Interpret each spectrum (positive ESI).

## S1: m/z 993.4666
993.4667,100(C48H74NaO20+ precursor) 746.1066,8 594.6368,4
527.4302,6 507.1319,22 445.1291,7(C26H21O7+)
437.6734,5 331.0998,7(C12H20NaO9+) 165.1844,4
131.0093,5 108.9911,5 82.9495,6
-> Best ion formula, uncertain: C48H74NaO20+. Retention time: 6.1 min.
Possible structures for C48H74O20 [M+Na]+ (probability): CC1OC(OC2C(O)C(C(=O)O)OC(OC3CCC4(C)C(CCC5(C)C4CC=C4C6CC(C)(C)CCC6(C(=O)O)C(O)CC45C)C3(C)C=O)C2OC2OC(CO)C(O)C(O)C2O)C(O)C(O)C1O 42%; CC1OC(OC2C(OC3C(OC4CCC5(C)C(CCC6(C)C5CC=C5C7CC(C)(CO)C(O)CC78CC(OC8=O)C56C)C4(C)C)OC(C(=O)O)C(O)C3O)OC(CO)C(O)C2O)C(O)C(O)C1O 4%; Uralsaponin S, CC1OC(OC2C(OC3C(OC4CCC5(C)C(CCC6(C)C5C(=O)C=C5C7CC(C)(C(=O)O)C(O)CC7(C)CCC56C)C4(C)C)OC(C(=O)O)C(O)C3O)OC(CO)C(O)C2O)C(O)C(O)C1O 3%; CC1OC(OC2C(OC3C(OC4CCC5(C)C(CCC6(C)C5CC=C5C7CC(C)(C(=O)O)CC(=O)C7(C)CCC56C)C4(C)CO)OC(C(=O)O)C(O)C3O)OC(CO)C(O)C2O)C(O)C(O)C1O 3%; none of these 48%

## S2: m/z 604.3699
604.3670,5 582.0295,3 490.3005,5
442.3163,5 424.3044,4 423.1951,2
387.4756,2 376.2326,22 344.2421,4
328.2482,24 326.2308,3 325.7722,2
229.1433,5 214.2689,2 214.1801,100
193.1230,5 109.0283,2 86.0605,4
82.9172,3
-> Ranked ion formulas (unconfirmed): C30H54NO11+ (score 0.47, explains 77%). Retention time: 5.9 min.

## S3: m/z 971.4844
627.3531,9(C36H51O9+) 469.3312,100(C30H45O4+) 451.3205,91(C30H43O3+)
439.3205,30(C29H43O3+) 433.3105,15(C30H41O2+) 423.3276,5(C29H43O2+)
411.2892,22(C27H39O3+) 305.0862,6(C12H17O9+) 289.1792,6(C18H25O3+)
275.1641,14(C17H23O3+) 249.1475,5(C15H21O3+) 245.1538,8(C16H21O2+)
217.1582,5(C15H21O+) 215.1798,11(C16H23+) 207.1741,9(C14H23O+)
205.1594,6(C14H21O+) 203.1792,9(C15H23+) 203.1440,6(C14H19O+)
201.1643,8(C15H21+) 189.1636,13(C14H21+) 177.1637,12(C13H21+)
175.1482,8(C13H19+) 163.0597,11(C6H11O5+) 161.1326,7(C12H17+)
159.0291,7(C6H7O5+) 149.1324,13(C11H17+) 147.0650,14(C6H11O4+)
145.0500,7(C6H9O4+) 141.0182,29(C6H5O4+) 129.0547,26(C6H9O3+)
127.0392,6(C6H7O3+) 111.0443,10(C6H7O2+) 109.1017,7(C8H13+)
95.0858,5(C7H11+) 85.0289,36(C4H5O2+) 71.0499,11(C4H7O+)
-> [M+H]+ of C48H74O20; a weak lead is CC1OC(OC2C(OC3C(OC4CCC5(C)C(CCC6(C)C5CC=C5C7CC(C)(C(=O)O)CC(=O)C7(C)CCC56C)C4(C)CO)OC(C(=O)O)C(O)C3O)OC(CO)C(O)C2O)C(O)C(O)C1O or something close to it. Retention time: 6.1 min.

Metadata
Source: Amphicarpaea bracteata
MS platform: Orbitrap Fusion
Setting: botanical garden, adult live plants
Project: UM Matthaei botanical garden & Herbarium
